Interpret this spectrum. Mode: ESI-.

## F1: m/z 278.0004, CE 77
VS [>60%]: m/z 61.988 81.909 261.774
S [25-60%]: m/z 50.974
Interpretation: Reads as inorganic or metal-containing ion. Confidence 0.65. RT 15.8 min.

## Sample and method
Mass spectrometer: Thermo Orbitrap Exploris 240
Run type: pooled QC
Sample metadata: material: Bacterial cells
Title: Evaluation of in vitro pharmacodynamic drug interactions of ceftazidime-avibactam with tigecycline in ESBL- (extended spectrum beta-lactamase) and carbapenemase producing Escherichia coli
